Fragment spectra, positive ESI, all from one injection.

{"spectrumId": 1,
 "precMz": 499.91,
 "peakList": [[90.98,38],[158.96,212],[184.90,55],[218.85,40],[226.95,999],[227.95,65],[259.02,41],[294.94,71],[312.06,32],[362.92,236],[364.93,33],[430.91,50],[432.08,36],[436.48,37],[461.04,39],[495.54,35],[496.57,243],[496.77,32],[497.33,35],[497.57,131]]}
Reads as inorganic or metal-containing ion. Estimated probability 0.80. It comes off at 12.3 min.

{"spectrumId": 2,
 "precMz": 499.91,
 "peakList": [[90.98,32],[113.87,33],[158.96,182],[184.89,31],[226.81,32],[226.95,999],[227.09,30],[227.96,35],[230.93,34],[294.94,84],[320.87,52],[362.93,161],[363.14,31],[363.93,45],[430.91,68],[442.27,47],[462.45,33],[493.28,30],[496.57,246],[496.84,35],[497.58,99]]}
Reads as inorganic or metal-containing ion. Estimated probability 0.80. It comes off at 12.5 min.

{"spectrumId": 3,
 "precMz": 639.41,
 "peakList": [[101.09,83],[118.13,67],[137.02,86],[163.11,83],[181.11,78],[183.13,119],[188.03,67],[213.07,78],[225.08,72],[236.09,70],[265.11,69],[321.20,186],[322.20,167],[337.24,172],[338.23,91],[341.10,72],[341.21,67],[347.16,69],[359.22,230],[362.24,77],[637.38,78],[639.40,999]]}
Best ion formula, uncertain: C33H60NaO10+. This ion alone may not settle the call. It comes off at 6.7 min.

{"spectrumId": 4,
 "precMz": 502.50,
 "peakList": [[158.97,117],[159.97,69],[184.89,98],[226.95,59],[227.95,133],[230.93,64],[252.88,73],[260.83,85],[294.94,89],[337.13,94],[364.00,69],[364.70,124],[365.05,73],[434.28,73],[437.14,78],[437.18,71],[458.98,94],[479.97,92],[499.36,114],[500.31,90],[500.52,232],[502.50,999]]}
Best ion formula, uncertain: C32H65NNaO+. This ion alone may not settle the call. It comes off at 12.2 min.

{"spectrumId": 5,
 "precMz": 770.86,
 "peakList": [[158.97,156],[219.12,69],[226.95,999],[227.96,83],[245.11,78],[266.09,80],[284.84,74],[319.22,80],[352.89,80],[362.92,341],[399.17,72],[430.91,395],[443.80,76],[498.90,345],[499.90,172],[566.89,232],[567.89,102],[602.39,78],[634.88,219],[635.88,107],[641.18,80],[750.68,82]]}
Probably not a sample metabolite as such: salt cluster ion, C11H7O18F6Na10+. This scan alone may not settle the call. Estimated probability 0.88. It comes off at 11.2 min.

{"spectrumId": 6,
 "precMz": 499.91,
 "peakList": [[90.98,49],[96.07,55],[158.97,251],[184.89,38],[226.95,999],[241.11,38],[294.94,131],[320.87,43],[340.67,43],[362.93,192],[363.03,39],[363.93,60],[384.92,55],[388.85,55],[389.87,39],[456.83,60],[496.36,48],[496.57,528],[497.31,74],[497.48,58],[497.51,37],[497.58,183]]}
Reads as inorganic or metal-containing ion. Estimated probability 0.80. It comes off at 11.7 min.

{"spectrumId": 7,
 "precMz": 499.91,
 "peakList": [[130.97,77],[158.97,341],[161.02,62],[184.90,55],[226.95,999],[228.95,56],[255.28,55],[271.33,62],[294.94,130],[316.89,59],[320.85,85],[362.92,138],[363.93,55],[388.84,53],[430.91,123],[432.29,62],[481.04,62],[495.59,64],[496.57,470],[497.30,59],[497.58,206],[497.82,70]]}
Reads as inorganic or metal-containing ion. Estimated probability 0.80. It comes off at 11.8 min.

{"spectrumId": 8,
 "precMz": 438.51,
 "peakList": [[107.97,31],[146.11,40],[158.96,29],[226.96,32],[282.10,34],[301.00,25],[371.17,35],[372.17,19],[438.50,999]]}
Best ion formula, uncertain: C30H64N+. This scan alone may not settle the call. It comes off at 11.8 min.

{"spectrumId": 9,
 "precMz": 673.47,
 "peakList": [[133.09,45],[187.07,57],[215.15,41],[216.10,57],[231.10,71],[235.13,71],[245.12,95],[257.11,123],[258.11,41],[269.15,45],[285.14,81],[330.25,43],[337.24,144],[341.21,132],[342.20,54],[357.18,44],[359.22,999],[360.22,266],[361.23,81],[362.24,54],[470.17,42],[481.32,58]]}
Best ion formula, uncertain: C40H65O8+. This ion alone may not settle the call. It comes off at 6.7 min.

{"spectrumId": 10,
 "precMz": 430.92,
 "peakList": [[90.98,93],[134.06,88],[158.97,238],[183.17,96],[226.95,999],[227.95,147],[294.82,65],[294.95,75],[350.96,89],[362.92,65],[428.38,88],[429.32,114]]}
Reads as inorganic or metal-containing ion. Estimated probability 0.80. It comes off at 12.4 min.

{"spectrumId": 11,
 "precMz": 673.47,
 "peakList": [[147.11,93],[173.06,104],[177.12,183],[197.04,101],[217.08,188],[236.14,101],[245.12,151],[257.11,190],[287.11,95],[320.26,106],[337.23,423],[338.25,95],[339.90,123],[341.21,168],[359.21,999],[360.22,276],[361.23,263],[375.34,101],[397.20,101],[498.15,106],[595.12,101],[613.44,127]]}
Best ion formula, uncertain: C40H65O8+. This ion alone may not settle the call. It comes off at 6.8 min.

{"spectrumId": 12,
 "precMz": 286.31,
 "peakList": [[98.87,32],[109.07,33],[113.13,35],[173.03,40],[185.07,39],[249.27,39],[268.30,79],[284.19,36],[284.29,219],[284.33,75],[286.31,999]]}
Best ion formula, uncertain: C18H40NO+. This scan alone may not settle the call. It comes off at 9.1 min.

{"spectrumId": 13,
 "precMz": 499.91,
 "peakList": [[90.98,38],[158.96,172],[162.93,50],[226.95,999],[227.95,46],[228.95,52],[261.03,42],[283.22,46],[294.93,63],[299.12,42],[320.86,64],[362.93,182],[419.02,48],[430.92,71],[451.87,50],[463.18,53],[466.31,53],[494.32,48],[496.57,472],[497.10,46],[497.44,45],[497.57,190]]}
Reads as inorganic or metal-containing ion. Estimated probability 0.80. It comes off at 11.8 min.

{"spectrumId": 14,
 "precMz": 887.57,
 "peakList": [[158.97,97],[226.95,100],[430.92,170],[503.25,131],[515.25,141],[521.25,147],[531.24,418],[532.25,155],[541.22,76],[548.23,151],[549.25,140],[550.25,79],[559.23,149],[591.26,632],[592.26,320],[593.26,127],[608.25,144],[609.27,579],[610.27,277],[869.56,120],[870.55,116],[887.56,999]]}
Best ion formula, uncertain: C55H75N4O6+. Estimated probability 0.58. It comes off at 11.0 min.
Structure candidates for C55H74N4O6 [M+H]+, most likely first: Bacteriochlorophyll B, CC=C1c2cc3[nH]c4c(c3C)C(=O)C(C(=O)OC)c4c3nc(cc4[nH]c(cc(n2)C1C)c(C(C)=O)c4C)C(C)C3CCC(=O)OCC=C(C)CCCC(C)CCCC(C)CCCC(C)C, p=0.18; C=Cc1c2[nH]c(c1C)C=C1NC(=C3c4[nH]c(c(C)c4C(=O)C3C(=O)OC)C=c3[nH]c(c(C=O)c3CC)=C2)C(CCC(=O)OCC=C(C)CCCC(C)CCCC(C)CCCC(C)C)C1C, p=0.03; other, p=0.79

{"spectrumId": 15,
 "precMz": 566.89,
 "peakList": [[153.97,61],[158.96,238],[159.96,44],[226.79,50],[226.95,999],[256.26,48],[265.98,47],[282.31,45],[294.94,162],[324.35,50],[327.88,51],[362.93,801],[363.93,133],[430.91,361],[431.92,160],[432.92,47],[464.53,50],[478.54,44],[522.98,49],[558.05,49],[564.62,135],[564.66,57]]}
Reads as inorganic or metal-containing ion. Estimated probability 0.80. It comes off at 11.7 min.

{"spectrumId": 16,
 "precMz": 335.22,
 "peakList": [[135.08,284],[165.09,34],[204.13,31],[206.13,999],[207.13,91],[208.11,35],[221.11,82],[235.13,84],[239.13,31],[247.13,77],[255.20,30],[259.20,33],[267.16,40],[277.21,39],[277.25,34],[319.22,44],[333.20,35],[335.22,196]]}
C18H32NaO4+; most likely C18H32O4 as [M+Na]+. No structure assigned. Estimated probability 0.73. It comes off at 6.2 min.

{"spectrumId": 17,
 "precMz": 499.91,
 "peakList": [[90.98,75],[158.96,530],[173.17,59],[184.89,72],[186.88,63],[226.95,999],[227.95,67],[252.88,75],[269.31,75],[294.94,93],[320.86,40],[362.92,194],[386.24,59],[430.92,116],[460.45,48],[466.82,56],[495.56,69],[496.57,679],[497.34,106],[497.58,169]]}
Reads as inorganic or metal-containing ion. Estimated probability 0.80. It comes off at 11.8 min.

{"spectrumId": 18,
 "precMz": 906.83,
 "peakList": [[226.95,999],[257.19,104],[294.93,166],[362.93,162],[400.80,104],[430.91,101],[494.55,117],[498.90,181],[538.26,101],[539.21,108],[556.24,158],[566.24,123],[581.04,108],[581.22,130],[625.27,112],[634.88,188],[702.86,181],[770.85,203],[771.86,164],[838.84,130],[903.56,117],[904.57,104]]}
Probably not a sample metabolite as such: salt cluster ion, C13H13O26Na14+. This scan alone may not settle the call. Estimated probability 0.87. It comes off at 10.8 min.

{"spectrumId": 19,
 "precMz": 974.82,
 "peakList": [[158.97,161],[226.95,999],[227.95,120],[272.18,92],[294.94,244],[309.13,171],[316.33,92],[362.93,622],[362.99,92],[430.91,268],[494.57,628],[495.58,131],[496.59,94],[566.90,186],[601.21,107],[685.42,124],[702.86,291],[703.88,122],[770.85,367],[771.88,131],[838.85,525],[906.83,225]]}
Best ion formula, uncertain: C63H108NO6+. It comes off at 12.2 min.

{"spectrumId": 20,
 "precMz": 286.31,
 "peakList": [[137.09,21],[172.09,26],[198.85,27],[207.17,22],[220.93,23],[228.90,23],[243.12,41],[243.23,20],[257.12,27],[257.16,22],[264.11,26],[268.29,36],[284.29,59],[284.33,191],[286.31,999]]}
Best ion formula, uncertain: C18H40NO+. This scan alone may not settle the call. It comes off at 7.5 min.

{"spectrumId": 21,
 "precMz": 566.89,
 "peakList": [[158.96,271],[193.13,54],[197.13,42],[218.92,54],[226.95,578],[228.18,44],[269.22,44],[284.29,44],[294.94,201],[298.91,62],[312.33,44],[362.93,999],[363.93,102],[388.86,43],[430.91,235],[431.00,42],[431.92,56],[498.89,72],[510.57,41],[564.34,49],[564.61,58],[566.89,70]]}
Reads as inorganic or metal-containing ion. Estimated probability 0.80. It comes off at 11.2 min.

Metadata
Organism: Cyanobacteria
Mass spectrometer: maXis
Study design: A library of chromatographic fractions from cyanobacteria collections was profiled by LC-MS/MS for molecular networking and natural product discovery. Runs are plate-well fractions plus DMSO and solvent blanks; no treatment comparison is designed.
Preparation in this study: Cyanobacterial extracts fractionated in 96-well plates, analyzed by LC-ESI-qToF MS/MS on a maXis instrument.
Method: LC-ESI-qToF MS/MS, maXis
Project: Cyanobacteria
MassIVE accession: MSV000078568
